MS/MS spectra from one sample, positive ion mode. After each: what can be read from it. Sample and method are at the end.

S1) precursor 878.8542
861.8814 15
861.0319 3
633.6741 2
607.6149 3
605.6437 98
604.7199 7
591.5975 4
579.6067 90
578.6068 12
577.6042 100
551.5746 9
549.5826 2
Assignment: Best ion formula, uncertain: C56H112NO5+. A better scan would help confirm this. It comes off at 73.3 min.

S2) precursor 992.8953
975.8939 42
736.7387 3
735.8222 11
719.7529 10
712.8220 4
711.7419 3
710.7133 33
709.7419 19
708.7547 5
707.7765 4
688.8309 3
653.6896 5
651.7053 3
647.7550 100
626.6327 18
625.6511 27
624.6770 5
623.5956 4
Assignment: Best ion formula, uncertain: C65H118NO5+. A better scan would help confirm this. It comes off at 73.3 min.
Peaks: m/z 623.5956 C40H79O4+; m/z 709.7419 C47H97O3+; m/z 975.8939 C65H117NO4+•

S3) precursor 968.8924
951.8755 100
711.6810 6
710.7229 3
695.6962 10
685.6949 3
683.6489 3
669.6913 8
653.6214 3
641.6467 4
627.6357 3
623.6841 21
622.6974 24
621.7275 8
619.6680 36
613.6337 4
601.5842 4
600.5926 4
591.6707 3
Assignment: Best ion formula, uncertain: C63H118NO5+. A better scan would help confirm this. It comes off at 73.3 min.
Peaks: m/z 669.6913 C47H89O+; m/z 695.6962 C48H89NO+•; m/z 951.8755 C63H115O5+ loss of NH3

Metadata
Organism: Homo sapiens
Mass spectrometer: LTQ Orbitrap Velos
Preparation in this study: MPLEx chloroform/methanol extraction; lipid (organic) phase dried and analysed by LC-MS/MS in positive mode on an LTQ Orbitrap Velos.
Material: Calu-3 2B4 cells
Treatment: MERS-CoV delta16 mutant infection
Method: lipidomics, positive mode
Time: 12 hours
Title: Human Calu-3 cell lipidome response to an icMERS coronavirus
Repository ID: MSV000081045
